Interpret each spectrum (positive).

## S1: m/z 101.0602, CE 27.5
101.0603  193 C5H9O2+ (precursor), 83.0499  782 C5H7O+ (H2O lost), 82.0145  42, 73.0657  27, 71.0500  462 C4H7O+ (CH2O lost), 70.0359  31, 59.0501  61 C3H7O+ (C2H2O lost), 55.0552  999 C4H7+ (CH2O2 lost), 53.0395  491 C4H5+ (CH4O2 lost)
Result: Tentative composition C5H9O2+. The call may need more than this one scan.
Candidates for C5H8O2 [M+H]+, with the chance of each: Gamma-Valerolactone, CC1CCC(=O)O1, p=20%; 4-ethyloxetan-2-one, CCC1CC(=O)O1, p=3%; 5-valerolactone, O=C1CCCCO1, p=3%; pent-2-enoic acid, CCC=CC(=O)O, p=3%; other, p=71%

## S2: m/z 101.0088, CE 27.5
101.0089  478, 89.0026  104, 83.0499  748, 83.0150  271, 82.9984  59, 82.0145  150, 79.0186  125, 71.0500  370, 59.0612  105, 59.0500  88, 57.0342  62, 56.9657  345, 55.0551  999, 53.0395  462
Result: No confident match or formula.

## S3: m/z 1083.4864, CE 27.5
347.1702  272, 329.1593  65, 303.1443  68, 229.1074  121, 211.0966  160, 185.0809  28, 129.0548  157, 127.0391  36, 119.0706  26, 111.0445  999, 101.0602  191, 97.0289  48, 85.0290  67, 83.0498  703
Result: Low-mass fragments fit 129.0548 C6H9O3+, 111.0445 C6H7O2+, 101.0602 C5H9O2+, 85.0290 C4H5O2+, 83.0498 C5H7O+.

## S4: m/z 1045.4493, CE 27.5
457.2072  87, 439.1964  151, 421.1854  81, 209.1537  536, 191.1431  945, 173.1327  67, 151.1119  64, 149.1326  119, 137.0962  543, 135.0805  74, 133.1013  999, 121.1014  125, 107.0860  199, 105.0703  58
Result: Low-mass fragments fit 173.1327 C13H17+, 151.1119 C10H15O+, 149.1326 C11H17+, 137.0962 C9H13O+, 135.0805 C9H11O+, 133.1013 C10H13+, 121.1014 C9H13+, 107.0860 C8H11+, 105.0703 C8H9+.

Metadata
Organism listed for the study: Calystegia hederacea
MS platform: Q Exactive
Title: Reference metabolome of Calystegia hederacea, several tissues, redundant spectra removed
